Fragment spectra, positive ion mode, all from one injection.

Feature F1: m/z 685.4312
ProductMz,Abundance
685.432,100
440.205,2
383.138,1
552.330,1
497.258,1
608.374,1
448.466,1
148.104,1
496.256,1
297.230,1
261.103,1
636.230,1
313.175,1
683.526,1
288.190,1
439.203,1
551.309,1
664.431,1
[M+Na]+ of C42H63O4P; best candidate, uncertain: Tris(2,4-di-tert-butylphenyl)phosphate, CC(C)(C)c1ccc(OP(=O)(Oc2ccc(C(C)(C)C)cc2C(C)(C)C)Oc2ccc(C(C)(C)C)cc2C(C)(C)C)c(C(C)(C)C)c1. This ion alone may not settle the call. Eluted at 7.8 min.

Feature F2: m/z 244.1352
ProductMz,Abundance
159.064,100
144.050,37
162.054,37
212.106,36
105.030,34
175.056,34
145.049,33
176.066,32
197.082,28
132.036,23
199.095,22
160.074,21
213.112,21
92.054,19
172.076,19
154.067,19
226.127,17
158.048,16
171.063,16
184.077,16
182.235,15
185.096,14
Tentative composition C15H18NO2+. Eluted at 3.4 min.

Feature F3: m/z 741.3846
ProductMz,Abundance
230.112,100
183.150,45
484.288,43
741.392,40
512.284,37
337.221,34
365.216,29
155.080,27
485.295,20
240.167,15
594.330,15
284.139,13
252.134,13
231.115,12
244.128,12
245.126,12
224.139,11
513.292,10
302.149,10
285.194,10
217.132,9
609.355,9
Tentatively CCC(C)C(NC(=O)C1CCCN1C(=O)CNC(=O)C1CCCN1C(=O)C(N)Cc1ccccc1)C(=O)N1CCCC1C(=O)NC(CC(N)=O)C(=O)O or a related isomer (C36H52N8O9, [M+H]+). Eluted at 2.6 min.
Candidates for C36H52N8O9 [M+H]+, with the chance of each: CCC(C)C(NC(=O)C1CCCN1C(=O)CNC(=O)C1CCCN1C(=O)C(N)Cc1ccccc1)C(=O)N1CCCC1C(=O)NC(CC(N)=O)C(=O)O (0.52) | CC(C)CC(NC(=O)C1CCCN1C(=O)CNC(=O)C1CCCN1C(=O)C(N)Cc1ccccc1)C(=O)N1CCCC1C(=O)NC(CC(N)=O)C(=O)O (in silico) (0.03) | something else (0.45)
Peak formulas, by exact mass: 183.150 C10H19N2O+ | 224.139 C11H18N3O2+ | 240.167 C7H22N5O4+ | 252.134 C12H18N3O3+ | 284.139 C16H18N3O2+ | 741.392 precursor

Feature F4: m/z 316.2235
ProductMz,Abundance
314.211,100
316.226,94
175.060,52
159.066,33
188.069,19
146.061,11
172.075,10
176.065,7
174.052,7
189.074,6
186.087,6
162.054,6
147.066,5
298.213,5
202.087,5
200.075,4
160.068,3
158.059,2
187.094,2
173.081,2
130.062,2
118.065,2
C20H30NO2+; most likely C20H29NO2 as [M+H]+. No structure assigned. Eluted at 5.0 min.

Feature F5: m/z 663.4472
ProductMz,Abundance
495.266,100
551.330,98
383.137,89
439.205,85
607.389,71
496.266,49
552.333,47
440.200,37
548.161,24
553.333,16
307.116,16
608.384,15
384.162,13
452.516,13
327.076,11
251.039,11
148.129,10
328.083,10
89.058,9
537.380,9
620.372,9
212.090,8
Likely Tris(2,4-di-tert-butylphenyl)phosphate, CC(C)(C)c1ccc(OP(=O)(Oc2ccc(C(C)(C)C)cc2C(C)(C)C)Oc2ccc(C(C)(C)C)cc2C(C)(C)C)c(C(C)(C)C)c1 (C42H63O4P, [M+H]+). Class: Organic phosphoric acids and derivatives. Eluted at 7.6 min.
Candidates for C42H63O4P [M+H]+, with the chance of each: Tris(2,4-di-tert-butylphenyl)phosphate, CC(C)(C)c1ccc(OP(=O)(Oc2ccc(C(C)(C)C)cc2C(C)(C)C)Oc2ccc(C(C)(C)C)cc2C(C)(C)C)c(C(C)(C)C)c1 (0.81) | something else (0.19)
Peak formulas, by exact mass: 327.076 C18H16O4P+ | 383.137 C22H24O4P+ | 439.205 C26H32O4P+ | 495.266 C30H40O4P+ | 551.330 C34H48O4P+ | 607.389 C38H56O4P+ (C4H8 lost)

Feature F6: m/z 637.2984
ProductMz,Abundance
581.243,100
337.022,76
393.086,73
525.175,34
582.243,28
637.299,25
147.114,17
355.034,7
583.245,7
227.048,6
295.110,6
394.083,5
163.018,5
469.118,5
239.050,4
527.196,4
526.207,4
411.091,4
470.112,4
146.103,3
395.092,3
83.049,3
Tentative composition C33H51O8P2+. Eluted at 6.3 min.
Candidates for C33H50O8P2 [M+H]+, with the chance of each: CC(C)(C)c1ccc(OP2(=O)OCC3(CO2)COP(=O)(Oc2ccc(C(C)(C)C)cc2C(C)(C)C)OC3)c(C(C)(C)C)c1 (0.47) | something else (0.53)
Peak formulas, by exact mass: 393.086 C15H23O8P2+ | 469.118 C21H27O8P2+ | 525.175 C25H35O8P2+ | 581.243 C29H43O8P2+ (C4H8 lost) | 637.299 precursor

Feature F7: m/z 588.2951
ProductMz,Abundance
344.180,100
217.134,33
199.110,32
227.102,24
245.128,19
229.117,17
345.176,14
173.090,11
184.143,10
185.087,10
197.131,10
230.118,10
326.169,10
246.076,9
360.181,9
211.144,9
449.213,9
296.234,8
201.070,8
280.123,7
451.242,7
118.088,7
Tentative composition C24H42N7O10+. The call may need more than this one scan. Eluted at 2.6 min.
Peak formulas, by exact mass: 211.144 C11H19N2O2+ | 217.134 C13H17N2O+ | 245.128 C14H17N2O2+ | 280.123 C8H18N5O6+ | 449.213 C19H33N2O10+

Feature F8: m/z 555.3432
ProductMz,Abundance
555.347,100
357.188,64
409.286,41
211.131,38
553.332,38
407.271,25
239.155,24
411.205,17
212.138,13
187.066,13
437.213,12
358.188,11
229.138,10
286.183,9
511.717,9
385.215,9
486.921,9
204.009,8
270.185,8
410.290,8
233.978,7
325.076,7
Tentative composition C28H50NaO9+. What was isolated is the M+2 isotope of that ion. Eluted at 5.7 min.

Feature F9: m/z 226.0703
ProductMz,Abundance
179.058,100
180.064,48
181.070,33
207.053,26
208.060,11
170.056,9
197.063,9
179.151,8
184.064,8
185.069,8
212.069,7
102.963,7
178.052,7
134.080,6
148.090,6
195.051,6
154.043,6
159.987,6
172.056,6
Tentative composition C10H12NO5+. Eluted at 3.7 min.
Peak formulas, by exact mass: 208.060 C10H10NO4+ (H2O lost)

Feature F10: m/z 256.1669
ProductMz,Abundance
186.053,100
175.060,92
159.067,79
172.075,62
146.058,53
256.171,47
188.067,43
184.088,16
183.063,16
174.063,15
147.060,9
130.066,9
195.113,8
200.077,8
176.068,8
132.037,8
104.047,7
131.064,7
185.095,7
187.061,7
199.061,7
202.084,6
Tentative composition C17H22NO+. Some main peaks are unassigned, so the spectrum may be mixed. Eluted at 4.1 min.

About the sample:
Sample origin: Pseudomonas aeruginosa
MS platform: microTOF LC
Extract: ethyl acetate/methanol
Strain: PA14
Genotype: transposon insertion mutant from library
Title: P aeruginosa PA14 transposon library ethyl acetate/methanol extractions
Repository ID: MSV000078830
